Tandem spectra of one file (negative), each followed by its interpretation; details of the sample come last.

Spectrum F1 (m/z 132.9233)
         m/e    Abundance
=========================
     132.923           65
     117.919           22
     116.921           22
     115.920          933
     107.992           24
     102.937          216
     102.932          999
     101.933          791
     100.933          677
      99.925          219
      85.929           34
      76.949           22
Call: Likely inorganic or metal-containing ion. Eluted at 10.2 min. Energy setting: 35.

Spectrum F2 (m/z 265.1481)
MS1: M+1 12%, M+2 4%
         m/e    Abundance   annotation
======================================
     265.148          545 C12H25O4S- precursor
      96.960          999      HO4S-
Call: Ion C12H25O4S-, likely [M-H]- of C12H26O4S; structure open. Likely class: Organic sulfuric acids and derivatives. Eluted at 10.2 min. Energy setting: 35.
Candidates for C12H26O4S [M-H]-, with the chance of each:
Dodecyl sulfate, CCCCCCCCCCCCOS(=O)(=O)O: 0.30
dodecan-5-yl hydrogen sulfate, CCCCCCCC(CCCC)OS(=O)(=O)O: 0.06
dodecan-6-yl hydrogen sulfate, CCCCCCC(CCCCC)OS(=O)(=O)O: 0.06
4-methylundecyl hydrogen sulfate, CCCCCCCC(C)CCCOS(=O)(=O)O: 0.04
7-methylundecyl hydrogen sulfate, CCCCC(C)CCCCCCOS(=O)(=O)O: 0.04
none of these: 0.50

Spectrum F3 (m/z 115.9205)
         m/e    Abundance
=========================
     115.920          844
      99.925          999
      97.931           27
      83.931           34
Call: Likely inorganic or metal-containing ion. This scan alone may not settle the call. Eluted at 10.3 min. Energy setting: 35.

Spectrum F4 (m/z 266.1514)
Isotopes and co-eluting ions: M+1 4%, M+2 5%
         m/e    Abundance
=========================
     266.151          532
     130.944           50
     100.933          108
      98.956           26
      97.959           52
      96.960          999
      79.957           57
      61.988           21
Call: Likely Dodecyl sulfate, CCCCCCCCCCCCOS(=O)(=O)O or a close isomer (C12H26O4S, [M-H]-). Likely class: Organic sulfuric acids and derivatives. The selected precursor is its M+1 isotope peak. Eluted at 10.3 min. Energy setting: 35.

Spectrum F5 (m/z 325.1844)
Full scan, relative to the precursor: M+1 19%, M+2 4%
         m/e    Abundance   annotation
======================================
     325.184          999 C18H29O3S- precursor
     197.028           15   C9H9O3S-
     184.020           37  C8H8O3S-•
     183.012          341   C8H7O3S-
     170.004           11
Call: [M-H]- of C18H30O3S; a weak lead is 4-dodecan-6-ylbenzenesulfonic acid, CCCCCCC(CCCCC)c1ccc(S(=O)(=O)O)cc1 or something close to it. Likely class: Benzene and substituted derivatives. Eluted at 10.3 min. Energy setting: 35.
Candidates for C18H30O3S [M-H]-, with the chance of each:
4-dodecan-3-ylbenzenesulfonic acid, CCCCCCCCCC(CC)c1ccc(S(=O)(=O)O)cc1: 0.30
4-dodecan-2-ylbenzenesulfonic acid, CCCCCCCCCCC(C)c1ccc(S(=O)(=O)O)cc1: 0.09
4-dodecan-6-ylbenzenesulfonic acid, CCCCCCC(CCCCC)c1ccc(S(=O)(=O)O)cc1: 0.03
4-(4,6,8-trimethylnonan-3-yl)benzenesulfonic acid, CCC(c1ccc(S(=O)(=O)O)cc1)C(C)CC(C)CC(C)C: 0.03
none of these: 0.55

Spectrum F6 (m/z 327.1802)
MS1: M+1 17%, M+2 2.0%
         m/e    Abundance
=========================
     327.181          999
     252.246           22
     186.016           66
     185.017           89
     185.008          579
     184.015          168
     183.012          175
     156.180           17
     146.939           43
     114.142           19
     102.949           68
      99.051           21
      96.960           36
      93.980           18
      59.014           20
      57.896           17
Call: Tentative composition C18H29O3S-. The selected precursor is its M+2 isotope peak. Eluted at 10.3 min. Energy setting: 35.

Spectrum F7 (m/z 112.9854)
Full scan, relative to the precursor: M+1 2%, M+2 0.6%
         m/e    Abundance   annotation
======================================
     112.985           46 C2F3O2- precursor
      84.990           59 CF3O- (CO lost)
      68.995          999 CF3- (CO2 lost)
Call: Likely Trifluoroacetic acid, O=C(O)C(F)(F)F (C2HF3O2, [M-H]-). Eluted at 10.3 min. Energy setting: 35.
Candidates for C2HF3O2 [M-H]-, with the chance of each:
Trifluoroacetic acid, O=C(O)C(F)(F)F: 0.81
none of these: 0.19

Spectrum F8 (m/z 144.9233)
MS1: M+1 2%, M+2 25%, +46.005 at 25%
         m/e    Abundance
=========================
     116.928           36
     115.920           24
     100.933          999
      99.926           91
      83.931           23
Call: Likely inorganic or metal-containing ion. Eluted at 10.2 min. Energy setting: 35.

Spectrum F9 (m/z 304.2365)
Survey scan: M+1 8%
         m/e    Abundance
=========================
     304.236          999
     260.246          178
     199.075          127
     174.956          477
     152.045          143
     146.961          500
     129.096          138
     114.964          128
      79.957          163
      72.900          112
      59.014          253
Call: Composition C20H31O2-; not identified further. The selected precursor is its M+1 isotope peak. Eluted at 10.2 min. Energy setting: 35.

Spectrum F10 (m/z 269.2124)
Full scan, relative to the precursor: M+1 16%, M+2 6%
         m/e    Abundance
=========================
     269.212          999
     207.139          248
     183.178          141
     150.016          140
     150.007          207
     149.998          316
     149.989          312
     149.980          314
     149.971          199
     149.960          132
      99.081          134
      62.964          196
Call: Tentative composition C16H29O3-. This scan alone may not settle the call. Some main peaks are unassigned, so the spectrum may be mixed. Eluted at 10.3 min. Energy setting: 35.

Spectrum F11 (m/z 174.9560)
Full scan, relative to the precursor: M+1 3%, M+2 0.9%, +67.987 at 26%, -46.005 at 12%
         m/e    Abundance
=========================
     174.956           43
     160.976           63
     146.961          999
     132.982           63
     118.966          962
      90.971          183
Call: Reads as calcium adduct ion (CaC3H3O6-). Eluted at 10.3 min. Energy setting: 35.

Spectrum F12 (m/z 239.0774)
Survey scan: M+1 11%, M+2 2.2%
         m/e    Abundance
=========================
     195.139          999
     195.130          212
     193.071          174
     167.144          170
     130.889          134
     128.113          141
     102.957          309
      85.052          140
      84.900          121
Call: Tentative composition C8H15O8-. This scan alone may not settle the call. Some main peaks are unassigned, so the spectrum may be mixed. Eluted at 10.3 min. Energy setting: 35.

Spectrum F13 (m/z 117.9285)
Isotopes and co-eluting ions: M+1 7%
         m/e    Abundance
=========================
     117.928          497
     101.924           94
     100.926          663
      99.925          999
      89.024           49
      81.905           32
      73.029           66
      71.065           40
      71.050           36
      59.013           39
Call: Likely inorganic or metal-containing ion. Eluted at 10.3 min. Energy setting: 35.

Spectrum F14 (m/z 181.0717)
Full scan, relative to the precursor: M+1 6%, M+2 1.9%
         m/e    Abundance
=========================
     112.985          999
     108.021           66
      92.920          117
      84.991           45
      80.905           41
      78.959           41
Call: Tentative composition C6H13O6-. This scan alone may not settle the call. Some main peaks are unassigned, so the spectrum may be mixed. Eluted at 10.3 min. Energy setting: 35.

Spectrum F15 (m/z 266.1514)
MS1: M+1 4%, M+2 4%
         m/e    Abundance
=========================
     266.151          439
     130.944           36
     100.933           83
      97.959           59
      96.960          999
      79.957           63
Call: Ion C12H25O4S-, likely [M-H]- of C12H26O4S; structure open. Likely class: Organic sulfuric acids and derivatives. The selected precursor is its M+1 isotope peak. Eluted at 10.3 min. Energy setting: 35.

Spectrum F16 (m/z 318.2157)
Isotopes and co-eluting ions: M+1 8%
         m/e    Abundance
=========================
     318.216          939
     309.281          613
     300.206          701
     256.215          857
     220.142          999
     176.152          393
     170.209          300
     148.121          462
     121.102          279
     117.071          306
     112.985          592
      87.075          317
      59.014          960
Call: Tentative composition C20H29O3-. The selected precursor is its M+1 isotope peak. Eluted at 10.3 min. Energy setting: 35.

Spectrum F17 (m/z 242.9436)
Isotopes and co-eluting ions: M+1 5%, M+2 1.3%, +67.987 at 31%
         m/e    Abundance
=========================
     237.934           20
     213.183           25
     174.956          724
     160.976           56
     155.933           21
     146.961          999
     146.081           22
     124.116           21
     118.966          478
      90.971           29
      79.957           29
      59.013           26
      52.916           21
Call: Likely inorganic or metal-containing ion. Eluted at 10.3 min. Energy setting: 35.

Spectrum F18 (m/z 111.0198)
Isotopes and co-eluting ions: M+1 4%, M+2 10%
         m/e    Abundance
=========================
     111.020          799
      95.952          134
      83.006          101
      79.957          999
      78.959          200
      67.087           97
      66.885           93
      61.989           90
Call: Likely inorganic or metal-containing ion. Eluted at 10.3 min. Energy setting: 35.

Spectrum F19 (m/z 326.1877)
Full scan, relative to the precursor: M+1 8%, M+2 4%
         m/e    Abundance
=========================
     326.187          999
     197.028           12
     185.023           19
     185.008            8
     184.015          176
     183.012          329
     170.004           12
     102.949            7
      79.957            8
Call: Ion C18H29O3S-, likely [M-H]- of C18H30O3S; structure open. Likely class: Benzene and substituted derivatives. The selected precursor is its M+1 isotope peak. Eluted at 10.3 min. Energy setting: 35.

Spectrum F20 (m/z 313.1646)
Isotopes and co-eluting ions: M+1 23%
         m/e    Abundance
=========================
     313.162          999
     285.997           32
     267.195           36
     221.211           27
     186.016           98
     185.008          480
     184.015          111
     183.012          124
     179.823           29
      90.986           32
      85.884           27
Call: Tentative composition C17H27O3S-. The selected precursor is its M+2 isotope peak. Eluted at 10.3 min. Energy setting: 35.

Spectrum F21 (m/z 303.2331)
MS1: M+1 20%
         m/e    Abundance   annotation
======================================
     303.233          999 C20H31O2- precursor
     285.223           20 C20H29O- (H2O lost)
     259.243          141 C19H31- (CO2 lost)
     257.212           20
     231.212           15 C17H27- (C3H4O2 lost)
     205.196           53 C15H25- (C5H6O2 lost)
     189.163           13
     154.859           11
     134.044           12
     129.990           14
     108.045           20
      96.960          125
      83.050           15     C5H7O-
      80.965           16
      79.957           81
      79.044           13
      64.899           12
      59.014           83    C2H3O2-
Call: Ion C20H31O2-, likely [M-H]- of C20H32O2; structure open. This scan alone may not settle the call. Eluted at 10.2 min. Energy setting: 35.

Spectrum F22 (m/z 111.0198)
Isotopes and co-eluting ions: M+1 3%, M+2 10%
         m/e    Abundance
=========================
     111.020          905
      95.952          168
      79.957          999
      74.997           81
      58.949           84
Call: Likely inorganic or metal-containing ion. Eluted at 10.2 min. Energy setting: 35.

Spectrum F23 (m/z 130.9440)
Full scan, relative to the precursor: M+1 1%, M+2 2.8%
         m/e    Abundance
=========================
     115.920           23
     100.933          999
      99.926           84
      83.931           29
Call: Likely inorganic or metal-containing ion. Eluted at 10.3 min. Energy setting: 35.

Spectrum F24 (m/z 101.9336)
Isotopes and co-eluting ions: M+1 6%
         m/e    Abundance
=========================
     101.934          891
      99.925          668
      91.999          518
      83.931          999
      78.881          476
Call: Likely inorganic or metal-containing ion. Eluted at 10.3 min. Energy setting: 35.

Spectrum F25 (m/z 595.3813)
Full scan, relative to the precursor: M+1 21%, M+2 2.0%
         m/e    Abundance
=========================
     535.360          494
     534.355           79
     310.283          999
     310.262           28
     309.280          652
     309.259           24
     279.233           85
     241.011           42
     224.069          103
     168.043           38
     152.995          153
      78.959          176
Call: Composition C29H57NO9P-; not identified further. The selected precursor is its M+1 isotope peak. Eluted at 10.3 min. Energy setting: 35.

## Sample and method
Organism or sample type: Homo sapiens
Mass spectrometer: Thermo Fusion Tribrid Orbitrap
Preparation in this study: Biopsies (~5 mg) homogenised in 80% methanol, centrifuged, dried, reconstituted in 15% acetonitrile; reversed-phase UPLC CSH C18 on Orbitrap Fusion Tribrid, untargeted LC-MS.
Material: colon biopsy
Treatment: before FMT-AID
Clinical group: ulcerative colitis
Sample: factor: Pre-FMT; sample source: Biopsy
Dataset: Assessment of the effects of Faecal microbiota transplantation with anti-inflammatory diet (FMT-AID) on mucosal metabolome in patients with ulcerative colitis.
